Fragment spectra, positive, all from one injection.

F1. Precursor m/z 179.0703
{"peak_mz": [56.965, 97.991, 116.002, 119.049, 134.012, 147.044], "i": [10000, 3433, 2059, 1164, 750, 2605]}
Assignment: Composition C10H11O3+; not identified further. Some main peaks are unassigned, so the spectrum may be mixed. Eluted at 232 s.

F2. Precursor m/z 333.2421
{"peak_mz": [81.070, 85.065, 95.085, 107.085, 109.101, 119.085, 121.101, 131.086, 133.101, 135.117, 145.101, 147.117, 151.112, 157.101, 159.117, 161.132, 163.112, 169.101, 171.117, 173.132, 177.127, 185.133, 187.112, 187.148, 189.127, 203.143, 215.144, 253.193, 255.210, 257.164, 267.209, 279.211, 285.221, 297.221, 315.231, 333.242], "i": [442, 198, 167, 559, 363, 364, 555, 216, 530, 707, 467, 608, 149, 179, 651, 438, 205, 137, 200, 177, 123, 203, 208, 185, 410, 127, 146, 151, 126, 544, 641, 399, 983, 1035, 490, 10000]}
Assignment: [M+H]+ of C21H32O3; a weak lead is Alfaxalone, CC(=O)C1CCC2C3CCC4CC(O)CCC4(C)C3C(=O)CC12C or something close to it. Eluted at 232 s.
Peak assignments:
  333.242 C21H33O3+ (precursor)
  315.231 C21H31O2+ loss of H2O
  297.221 C21H29O+ loss of 2 H2O
  285.221 C20H29O+ loss of CH4O2
  279.211 C21H27+ loss of 3 H2O
  255.210 C19H27+ loss of C2H6O3
  215.144 C15H19O+
  203.143 C14H19O+
  189.127 C13H17O+
  187.148 C14H19+
  187.112 C13H15O+
  185.133 C14H17+
  177.127 C12H17O+
  173.132 C13H17+
  171.117 C13H15+
  169.101 C13H13+
  163.112 C11H15O+
  161.132 C12H17+
  159.117 C12H15+
  157.101 C12H13+
  151.112 C10H15O+
  147.117 C11H15+
  145.101 C11H13+
  135.117 C10H15+
  133.101 C10H13+
  131.086 C10H11+
  121.101 C9H13+
  119.085 C9H11+
  109.101 C8H13+
  107.085 C8H11+
  95.085 C7H11+
  85.065 C5H9O+
  81.070 C6H9+
Chance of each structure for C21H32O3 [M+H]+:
  Alfaxalone, CC(=O)C1CCC2C3CCC4CC(O)CCC4(C)C3C(=O)CC12C, p=0.47
  CC(=O)C1CCC2C3CCC4CC(O)CCC4(C)C3C3OC3C12C, p=0.06
  not listed, p=0.47

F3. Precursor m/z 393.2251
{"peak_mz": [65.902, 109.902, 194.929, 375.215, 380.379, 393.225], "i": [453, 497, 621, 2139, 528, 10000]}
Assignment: Likely formula C20H34O6 ([M+Na]+, ion C20H34NaO6+). Eluted at 233 s.
Peak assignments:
  393.225 C20H34NaO6+ (precursor)
  375.215 C20H32NaO5+ loss of H2O
Chance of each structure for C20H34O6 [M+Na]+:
  6-keto-PGF1a, CCCCCC(O)C=CC1C(O)CC(O)C1CC(=O)CCCCC(=O)O, p=0.27
  Kalmanol, CC1(O)CC2(O)CC(O)C3(O)C(CC(O)C3(C)C)C(C)(O)C3CCC1C32, p=0.06
  grayanotoxin III, CC1(O)CC23CC(O)C4(O)C(CC(O)C4(C)C)C(C)(O)C2CCC1C3O, p=0.04
  not listed, p=0.63

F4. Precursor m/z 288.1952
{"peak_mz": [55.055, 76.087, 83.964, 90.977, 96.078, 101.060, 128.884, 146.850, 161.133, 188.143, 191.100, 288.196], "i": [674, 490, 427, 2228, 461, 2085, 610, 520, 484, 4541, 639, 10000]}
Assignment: Best ion formula, uncertain: C18H26NO2+. A better scan would help confirm this. Eluted at 233 s.
Peak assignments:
  288.196 C18H26NO2+ (precursor)
  188.143 C13H18N+
  161.133 C12H17+
  101.060 C5H9O2+
  55.055 C4H7+

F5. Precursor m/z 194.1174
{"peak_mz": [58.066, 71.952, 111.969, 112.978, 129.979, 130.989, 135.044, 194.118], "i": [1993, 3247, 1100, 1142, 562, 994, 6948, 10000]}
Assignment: Likely formula C11H16NO2 ([M]+, ion C11H16NO2+). Eluted at 233 s.
Peak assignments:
  194.118 C11H16NO2+ (precursor)
  135.044 C8H7O2+ loss of C3H9N
  58.066 C3H8N+
Chance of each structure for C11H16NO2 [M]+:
  (4-carboxyphenyl)methyl-trimethylazanium, C[N+](C)(C)Cc1ccc(C(=O)O)cc1, p=0.48
  (3-carboxyphenyl)methyl-trimethylazanium, C[N+](C)(C)Cc1cccc(C(=O)O)c1, p=0.03
  not listed, p=0.49

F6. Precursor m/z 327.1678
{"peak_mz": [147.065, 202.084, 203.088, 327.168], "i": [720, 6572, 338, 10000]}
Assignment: Best ion formula, uncertain: C17H24N2NaO3+. Eluted at 235 s.
Peak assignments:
  327.168 C17H24N2NaO3+ (precursor)
  202.084 C10H13NNaO2+

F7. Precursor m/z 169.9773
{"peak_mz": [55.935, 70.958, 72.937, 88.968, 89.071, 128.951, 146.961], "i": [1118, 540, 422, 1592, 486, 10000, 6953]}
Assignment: Likely inorganic or metal-containing ion. Eluted at 238 s.

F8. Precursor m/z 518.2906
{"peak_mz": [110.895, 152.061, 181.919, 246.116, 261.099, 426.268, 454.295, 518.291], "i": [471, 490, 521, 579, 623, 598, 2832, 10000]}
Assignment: Best ion formula, uncertain: C27H45NNaO5S+. A better scan would help confirm this. Eluted at 242 s.

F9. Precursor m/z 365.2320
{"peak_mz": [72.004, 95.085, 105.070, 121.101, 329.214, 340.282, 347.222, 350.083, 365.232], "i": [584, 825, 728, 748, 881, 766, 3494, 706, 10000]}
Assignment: [M+H]+ of C21H32O5; best candidate, uncertain: Tetrahydrocortisone, CC12CCC(O)CC1CCC1C2C(=O)CC2(C)C1CCC2(O)C(=O)CO. Eluted at 246 s.
Peak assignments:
  365.232 C21H33O5+ (precursor)
  347.222 C21H31O4+ loss of H2O
  121.101 C9H13+
  105.070 C8H9+
  95.085 C7H11+
Chance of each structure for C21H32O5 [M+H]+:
  Tetrahydrocortisone, CC12CCC(O)CC1CCC1C2C(=O)CC2(C)C1CCC2(O)C(=O)CO, p=0.55
  CC12CCC(O)CC1CC(=O)OC1C2CCC2(C)C1CCC21OCCO1, p=0.04
  CC1=C2C(O)C(=O)C3(C)C(O)CC4OCCC4C3CC(O)(CC1)C2(C)C, p=0.04
  not listed, p=0.37

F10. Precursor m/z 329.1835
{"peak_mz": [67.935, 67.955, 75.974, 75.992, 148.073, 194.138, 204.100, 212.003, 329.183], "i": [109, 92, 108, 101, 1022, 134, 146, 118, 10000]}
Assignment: Best ion formula, uncertain: C17H26N2NaO3+. Eluted at 247 s.
Peak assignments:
  329.183 C17H26N2NaO3+ (precursor)
  204.100 C10H15NNaO2+
  148.073 C7H11NNaO+
Chance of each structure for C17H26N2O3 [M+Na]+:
  8-[[4-(dimethylamino)benzoyl]amino]octanoic acid, CN(C)c1ccc(C(=O)NCCCCCCCC(=O)O)cc1, p=0.16
  not listed, p=0.84

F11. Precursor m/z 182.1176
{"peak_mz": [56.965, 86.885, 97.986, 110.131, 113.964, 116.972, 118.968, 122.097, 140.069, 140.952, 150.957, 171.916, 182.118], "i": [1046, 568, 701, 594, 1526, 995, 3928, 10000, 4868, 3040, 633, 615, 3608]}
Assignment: Likely formula C10H15NO2 ([M+H]+, ion C10H16NO2+). Eluted at 247 s.

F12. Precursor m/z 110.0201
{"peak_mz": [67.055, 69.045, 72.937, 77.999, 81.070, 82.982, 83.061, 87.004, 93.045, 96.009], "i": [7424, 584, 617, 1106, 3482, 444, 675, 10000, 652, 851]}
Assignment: No confident formula. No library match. Eluted at 248 s.

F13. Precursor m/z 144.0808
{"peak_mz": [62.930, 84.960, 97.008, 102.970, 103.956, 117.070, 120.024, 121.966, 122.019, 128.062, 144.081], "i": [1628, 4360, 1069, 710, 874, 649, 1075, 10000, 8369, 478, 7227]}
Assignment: Best ion formula, uncertain: C10H10N+. May be an in-source fragment. Some main peaks are unassigned, so the spectrum may be mixed. Eluted at 251 s.

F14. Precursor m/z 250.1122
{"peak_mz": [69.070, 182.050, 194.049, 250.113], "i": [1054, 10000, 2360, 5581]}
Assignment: [M+H]+ of C11H15N5S; best candidate, uncertain: N-(3-methylbut-2-enyl)-2-methylsulfanyl-7H-purin-6-amine, CSc1nc(NCC=C(C)C)c2[nH]cnc2n1. Eluted at 253 s.
Peak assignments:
  250.113 C11H16N5S+ (precursor)
  194.049 C7H8N5S+ loss of C4H8
  182.050 C6H8N5S+ loss of C5H8
  69.070 C5H9+
Chance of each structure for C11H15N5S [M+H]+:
  N-(3-methylbut-2-enyl)-2-methylsulfanyl-7H-purin-6-amine, CSc1nc(NCC=C(C)C)c2[nH]cnc2n1, p=0.62
  not listed, p=0.38

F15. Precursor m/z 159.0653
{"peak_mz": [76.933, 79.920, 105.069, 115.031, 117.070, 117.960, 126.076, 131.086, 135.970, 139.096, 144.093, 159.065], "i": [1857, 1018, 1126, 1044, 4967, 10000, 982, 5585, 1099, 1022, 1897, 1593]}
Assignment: Best ion formula, uncertain: C7H11O4+. A better scan would help confirm this. Eluted at 253 s.

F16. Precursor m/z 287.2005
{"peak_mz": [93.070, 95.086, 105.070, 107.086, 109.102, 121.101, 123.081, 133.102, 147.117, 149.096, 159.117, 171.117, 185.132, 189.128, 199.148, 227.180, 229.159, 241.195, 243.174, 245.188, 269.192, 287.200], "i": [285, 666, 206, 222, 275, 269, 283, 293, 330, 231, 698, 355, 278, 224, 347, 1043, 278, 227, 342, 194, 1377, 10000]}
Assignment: Composition C19H27O2+; not identified further. Eluted at 254 s.
Peak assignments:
  287.200 C19H27O2+ (precursor)
  243.174 C17H23O+ loss of C2H4O
  241.195 C18H25+ loss of CH2O2
  229.159 C16H21O+ loss of C3H6O
  227.180 C17H23+ loss of C2H4O2
  199.148 C15H19+ loss of C4H8O2
  189.128 C13H17O+ loss of C6H10O
  185.132 C14H17+
  171.117 C13H15+
  159.117 C12H15+
  149.096 C10H13O+
  147.117 C11H15+
  133.102 C10H13+
  123.081 C8H11O+
  121.101 C9H13+
  109.102 C8H13+
  107.086 C8H11+
  105.070 C8H9+
  95.086 C7H11+
  93.070 C7H9+

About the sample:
Organism or sample type: Rattus norvegicus
Acquired on: Q Exactive
Setting: site MI
Method: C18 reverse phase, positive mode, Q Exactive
Extract: 50% MeOH
Material: cecum
Study: CMI - SEED - Cecum Metabolomics
